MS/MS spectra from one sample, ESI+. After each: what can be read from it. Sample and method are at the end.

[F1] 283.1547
> 33 %:
123.0808 [C8H11O+]; 209.0786; 97.0654 [C6H9O+]; 283.1525 [C15H23O5+ precursor]
8–33 %:
109.1016 [C8H13+]; 95.0861 [C7H11+]; 137.0964 [C9H13O+]; 113.0601 [C6H9O2+]; 123.0419; 115.0761 [C6H11O2+]
ID: Likely formula C15H22O5 ([M+H]+, ion C15H23O5+). Estimated probability 0.74. Eluted at 6.4 min.
Chance of each structure for C15H22O5 [M+H]+: 0.34 artemisinin, CC1CCC2C(C)C(=O)OC3OC4(C)CCC1C32OO4; 0.09 CC(C=CC1(O)C2(C)COC1(C)CC(O)C2)=CC(=O)O; 0.05 CC1CCC23OOC(C)(O2)C2OC3(C1)C(C)C(=O)C2C; 0.52 something else

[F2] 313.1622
> 33 %:
313.1618 [C14H26NaO6+ precursor]; 181.0843 [C8H14NaO3+]; 183.0629 [C7H12NaO4+]
8–33 %:
123.0420 [C5H8NaO2+]; 109.1017 [C8H13+]; 97.0652 [C6H9O+]; 123.0809 [C8H11O+]; 113.0603 [C6H9O2+]; 95.0863 [C7H11+]; 137.0582 [C6H10NaO2+]
ID: Likely formula C14H26O6 ([M+Na]+, ion C14H26NaO6+). A better scan would help confirm this. Estimated probability 0.74. Eluted at 6.7 min.

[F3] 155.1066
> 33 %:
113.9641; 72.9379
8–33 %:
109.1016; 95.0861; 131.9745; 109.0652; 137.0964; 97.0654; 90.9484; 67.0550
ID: Likely formula C9H14O2 ([M+H]+, ion C9H15O2+). Some main peaks are unassigned, so the spectrum may be mixed. Eluted at 6.7 min.

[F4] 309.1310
> 33 %:
309.1322 [C14H22NaO6+ precursor]; 123.0807 [C8H11O+]
8–33 %:
109.1013 [C8H13+]; 121.1019 [C9H13+]; 123.1175 [C9H15+]; 137.0968 [C9H13O+]; 95.0863 [C7H11+]; 109.0655 [C7H9O+]; 149.0965 [C10H13O+]; 251.1273
ID: Best ion formula, uncertain: C14H22NaO6+. Estimated probability 0.56. Eluted at 7.0 min.

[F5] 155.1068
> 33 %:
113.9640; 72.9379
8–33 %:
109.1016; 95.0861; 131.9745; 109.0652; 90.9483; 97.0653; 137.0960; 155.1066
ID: Likely formula C9H14O2 ([M+H]+, ion C9H15O2+). Some main peaks are unassigned, so the spectrum may be mixed. Eluted at 7.5 min.

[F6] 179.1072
> 33 %:
137.0962 [C9H13O+ loss of C2H2O]; 179.1066 [C11H15O2+ precursor]
8–33 %:
161.0959 [C11H13O+ loss of H2O]; 121.1016 [C9H13+ loss of C2H2O2]; 133.1014 [C10H13+ loss of CH2O2]; 136.0885 [C9H12O+•]; 95.0862 [C7H11+ loss of C4H4O2]; 109.1014 [C8H13+ loss of C3H2O2]; 119.0856 [C9H11+ loss of C2H4O2]
≤ 8 %:
121.0649 [C8H9O+ loss of C3H6O]
ID: Likely formula C11H14O2 ([M+H]+, ion C11H15O2+). Likely class: Organooxygen compounds. Estimated probability 0.84. Eluted at 8.5 min.
Chance of each structure for C11H14O2 [M+H]+: 0.16 3-acetyl-2,4,4-trimethylcyclohexa-2,5-dien-1-one, CC(=O)C1=C(C)C(=O)C=CC1(C)C; 0.10 2,6-dimethyl-6-(2-oxopropyl)cyclohexa-2,4-dien-1-one, CC(=O)CC1(C)C=CC=C(C)C1=O; 0.07 5-acetyl-4,6,6-trimethylcyclohexa-2,4-dien-1-one, CC(=O)C1=C(C)C=CC(=O)C1(C)C; 0.67 something else

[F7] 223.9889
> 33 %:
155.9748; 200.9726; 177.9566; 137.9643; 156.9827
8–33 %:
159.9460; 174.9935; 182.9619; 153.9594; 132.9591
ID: Likely inorganic or metal-containing ion. Estimated probability 0.80. Eluted at 11.8 min.

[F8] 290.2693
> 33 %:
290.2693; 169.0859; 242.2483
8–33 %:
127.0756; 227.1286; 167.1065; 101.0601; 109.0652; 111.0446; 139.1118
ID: Likely formula C16H35NO3 ([M+H]+, ion C16H36NO3+). Eluted at 11.8 min.

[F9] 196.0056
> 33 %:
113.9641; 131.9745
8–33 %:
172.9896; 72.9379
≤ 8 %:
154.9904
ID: Likely inorganic or metal-containing ion. Estimated probability 0.80. Eluted at 12.0 min.

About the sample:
Sample origin: Homo sapiens
Acquired on: Q Exactive
Preparation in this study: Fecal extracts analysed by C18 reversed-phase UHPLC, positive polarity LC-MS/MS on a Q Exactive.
Sample metadata: material: feces; method: C18 RP-UHPLC, positive LC-MS/MS, Q Exactive; time: day 10
Project: SEED - Hyperbaric Follow-Up Nov 2020
Tags: human, fecal
